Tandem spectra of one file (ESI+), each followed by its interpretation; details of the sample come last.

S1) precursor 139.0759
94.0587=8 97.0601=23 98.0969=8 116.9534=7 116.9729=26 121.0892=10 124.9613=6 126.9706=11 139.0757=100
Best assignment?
C8H11O2+; most likely C8H10O2 as [M+H]+. No structure assigned. Retention time: 517 s.

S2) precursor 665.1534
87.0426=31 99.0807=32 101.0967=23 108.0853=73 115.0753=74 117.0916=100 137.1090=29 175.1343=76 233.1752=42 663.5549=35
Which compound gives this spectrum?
No confident match or formula. Retention time: 518 s.

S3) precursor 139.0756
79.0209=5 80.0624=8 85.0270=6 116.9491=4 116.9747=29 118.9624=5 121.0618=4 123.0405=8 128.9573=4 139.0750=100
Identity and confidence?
C8H11O2+; most likely C8H10O2 as [M+H]+. No structure assigned. Retention time: 519 s.

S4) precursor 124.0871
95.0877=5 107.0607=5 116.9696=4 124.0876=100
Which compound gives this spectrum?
C6H10N3+; most likely C6H9N3 as [M+H]+. No structure assigned. Retention time: 520 s.

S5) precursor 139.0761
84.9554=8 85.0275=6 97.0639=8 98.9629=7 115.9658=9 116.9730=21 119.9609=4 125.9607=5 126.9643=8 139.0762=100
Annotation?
C8H11O2+; most likely C8H10O2 as [M+H]+. No structure assigned. Retention time: 521 s.

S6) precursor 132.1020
86.0964=100[C5H12N+] 87.1007=8 97.0095=8 100.0136=9 101.0097=7 109.0205=10 116.9744=6 118.9790=6 121.9662=11 132.1018=18[C6H14NO2+ (precursor)]
What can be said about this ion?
C6H14NO2+; most likely C6H13NO2 as [M+H]+. No structure assigned. Likely class: Carboxylic acids and derivatives. A better scan would help confirm this. Estimated probability 0.93. Retention time: 521 s.
Ranked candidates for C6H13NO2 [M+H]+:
Leucine, CC(C)CC(N)C(=O)O (0.47)
Isoleucine, CCC(C)C(N)C(=O)O (0.06)
none of these (0.47)

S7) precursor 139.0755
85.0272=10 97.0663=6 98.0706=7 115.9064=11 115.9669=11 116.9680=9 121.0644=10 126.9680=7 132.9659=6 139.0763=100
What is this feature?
C8H11O2+; most likely C8H10O2 as [M+H]+. No structure assigned. Retention time: 522 s.

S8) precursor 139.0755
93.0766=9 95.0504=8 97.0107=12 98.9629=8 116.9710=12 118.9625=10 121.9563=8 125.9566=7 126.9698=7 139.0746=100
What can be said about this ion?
Ion formula probably C8H11O2+. Retention time: 523 s.

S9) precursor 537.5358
118.0876=6[C5H12NO2+] 207.0316=5 281.2957=21[C18H37N2+] 282.2794=100[C18H36NO+] 283.0281=9 283.2484=5 283.2862=24 299.3044=24[C18H39N2O+] 489.8114=5 537.5309=28[C34H69N2O2+ (precursor)]
Which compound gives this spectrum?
Tentatively N-[2-(hexadecanoylamino)ethyl]hexadecanamide, CCCCCCCCCCCCCCCC(=O)NCCNC(=O)CCCCCCCCCCCCCCC or a related isomer (C34H68N2O2, [M+H]+). Likely class: Fatty Acyls. Estimated probability 0.65. Retention time: 532 s.
Ranked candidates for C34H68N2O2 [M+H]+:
N-[2-(hexadecanoylamino)ethyl]hexadecanamide, CCCCCCCCCCCCCCCC(=O)NCCNC(=O)CCCCCCCCCCCCCCC (0.65)
none of these (0.35)

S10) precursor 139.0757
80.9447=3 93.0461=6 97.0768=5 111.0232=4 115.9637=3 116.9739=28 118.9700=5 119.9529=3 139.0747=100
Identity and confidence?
C8H11O2+; most likely C8H10O2 as [M+H]+. No structure assigned. Retention time: 533 s.

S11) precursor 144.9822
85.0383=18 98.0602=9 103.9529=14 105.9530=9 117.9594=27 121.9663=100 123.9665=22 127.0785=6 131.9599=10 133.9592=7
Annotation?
Reads as inorganic or metal-containing ion. Estimated probability 0.80. Retention time: 534 s.

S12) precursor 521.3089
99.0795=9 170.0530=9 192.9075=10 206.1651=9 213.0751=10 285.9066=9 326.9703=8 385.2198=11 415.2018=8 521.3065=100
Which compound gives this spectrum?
Not annotated. Retention time: 534 s.

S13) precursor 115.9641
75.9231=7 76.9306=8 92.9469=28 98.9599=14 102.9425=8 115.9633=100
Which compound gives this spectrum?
Reads as inorganic or metal-containing ion. Estimated probability 0.80. Retention time: 536 s.

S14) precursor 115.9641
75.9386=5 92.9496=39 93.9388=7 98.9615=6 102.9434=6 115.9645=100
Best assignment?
Reads as inorganic or metal-containing ion. A better scan would help confirm this. Estimated probability 0.78. Retention time: 537 s.

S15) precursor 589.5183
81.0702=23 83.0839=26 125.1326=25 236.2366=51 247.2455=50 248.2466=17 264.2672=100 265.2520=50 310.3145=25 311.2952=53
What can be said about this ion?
Ion formula probably C38H69O4+. A better scan would help confirm this. Some main peaks are unassigned, so the spectrum may be mixed. Retention time: 543 s.

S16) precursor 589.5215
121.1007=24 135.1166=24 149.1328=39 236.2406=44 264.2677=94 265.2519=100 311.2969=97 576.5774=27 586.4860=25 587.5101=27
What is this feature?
Ion formula probably C38H69O4+. Retention time: 544 s.

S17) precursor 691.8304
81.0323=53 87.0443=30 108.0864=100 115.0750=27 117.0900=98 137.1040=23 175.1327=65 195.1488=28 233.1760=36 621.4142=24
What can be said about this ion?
By mass alone: 87.0443 C4H7O2+. Retention time: 544 s.

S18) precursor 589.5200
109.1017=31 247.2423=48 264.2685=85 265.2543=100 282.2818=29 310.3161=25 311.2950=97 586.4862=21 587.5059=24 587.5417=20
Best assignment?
Ion formula probably C38H69O4+. Retention time: 545 s.

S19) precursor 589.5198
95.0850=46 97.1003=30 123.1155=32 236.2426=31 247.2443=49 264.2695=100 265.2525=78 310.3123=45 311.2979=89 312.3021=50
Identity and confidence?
Ion formula probably C38H69O4+. Retention time: 545 s.

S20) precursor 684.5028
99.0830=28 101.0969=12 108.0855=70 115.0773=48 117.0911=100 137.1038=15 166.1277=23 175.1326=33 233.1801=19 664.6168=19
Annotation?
By mass alone: 101.0969 C6H13O+. Retention time: 546 s.

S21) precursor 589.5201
81.0690=21[C6H9+] 149.1315=23[C11H17+] 247.2422=66[C18H31+] 248.2482=21 264.2700=47 265.2553=45 310.3116=45 311.2946=100[C20H39O2+] 312.3018=31 587.5063=22
Annotation?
Ion formula probably C38H69O4+. Estimated probability 0.75. Retention time: 549 s.

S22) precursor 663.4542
251.0464=35[C12H12O4P+] 327.0767=60[C18H16O4P+] 383.1436=52[C22H24O4P+] 439.2030=100[C26H32O4P+] 495.2601=47 551.3272=76[C34H48O4P+] 552.3362=57[C34H49O4P+•] 607.3981=59 608.3895=35 663.4577=66[C42H64O4P+ (precursor)]
Annotation?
C42H64O4P+; most likely C42H63O4P as [M+H]+. No structure assigned. Estimated probability 0.80. Retention time: 549 s.
Ranked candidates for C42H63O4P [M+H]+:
Tris(2,4-di-tert-butylphenyl)phosphate, CC(C)(C)c1ccc(OP(=O)(Oc2ccc(C(C)(C)C)cc2C(C)(C)C)Oc2ccc(C(C)(C)C)cc2C(C)(C)C)c(C(C)(C)C)c1 (0.41)
tris(2,6-ditert-butylphenyl) phosphate, CC(C)(C)c1cccc(C(C)(C)C)c1OP(=O)(Oc1c(C(C)(C)C)cccc1C(C)(C)C)Oc1c(C(C)(C)C)cccc1C(C)(C)C (0.03)
none of these (0.56)

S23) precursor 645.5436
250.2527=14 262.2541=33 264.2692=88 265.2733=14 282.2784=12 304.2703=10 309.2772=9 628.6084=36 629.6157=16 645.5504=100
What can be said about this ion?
No confident match or formula. Retention time: 549 s.

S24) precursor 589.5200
95.0861=28[C7H11+] 97.0652=24[C6H9O+] 135.1169=21[C10H15+] 149.1333=26[C11H17+] 247.2427=56[C18H31+] 248.2453=20 264.2675=28 265.2538=60[C18H33O+] 310.3095=25 311.2948=100[C20H39O2+]
Which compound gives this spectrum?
C36H70NaO4+; most likely C36H70O4 as [M+Na]+. No structure assigned. Estimated probability 0.72. Retention time: 550 s.

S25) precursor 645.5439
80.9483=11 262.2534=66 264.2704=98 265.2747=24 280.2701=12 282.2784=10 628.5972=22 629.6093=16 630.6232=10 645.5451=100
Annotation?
Candidate ion formulas, none certain: C36H73N2O7+ 0.09. Retention time: 551 s.

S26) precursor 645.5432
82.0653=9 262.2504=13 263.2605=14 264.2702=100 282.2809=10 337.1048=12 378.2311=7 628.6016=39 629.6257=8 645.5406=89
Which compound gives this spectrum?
By mass alone: 82.0653 C5H8N+. Retention time: 552 s.

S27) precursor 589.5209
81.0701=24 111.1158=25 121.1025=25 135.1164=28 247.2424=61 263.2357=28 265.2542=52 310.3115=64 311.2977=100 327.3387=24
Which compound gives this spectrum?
Ion formula probably C38H69O4+. Retention time: 553 s.

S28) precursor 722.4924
327.0782=74[C18H16O4P+] 439.2027=60[C26H32O4P+] 440.2064=24 495.2700=68[C30H40O4P+] 496.2692=52 551.3292=29[C34H48O4P+] 607.3837=40[C37H54NO4P+•] 663.4553=100[C42H64O4P+] 664.4585=75[C42H65O4P+•] 685.4321=21
Best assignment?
Ion formula probably C44H69NO5P+. Estimated probability 0.58. Retention time: 553 s.

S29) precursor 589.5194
81.0703=23[C6H9+] 109.0996=29 135.1157=26 245.2255=24 247.2428=47[C18H31+] 263.2372=42[C18H31O+] 265.2542=79[C18H33O+] 310.3120=44 311.2986=100 312.2975=23
What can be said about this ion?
C36H70NaO4+; most likely C36H70O4 as [M+Na]+. No structure assigned. Estimated probability 0.72. Retention time: 553 s.

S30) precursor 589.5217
83.0849=27[C6H11+] 97.1012=26[C7H13+] 149.1340=26 245.2310=41 247.2444=45[C18H31+] 265.2550=77[C18H33O+] 310.3138=47 311.2943=100[C20H39O2+] 312.3003=20 327.3387=23
What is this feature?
C36H70NaO4+; most likely C36H70O4 as [M+Na]+. No structure assigned. Estimated probability 0.71. Retention time: 554 s.

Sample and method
MS platform: maXis
Run type: blank
Dataset: CMI - UVA Fecal Metabolomics 10.11.2018
Tags: CMI, GNPS, Fecal, Metabolomics
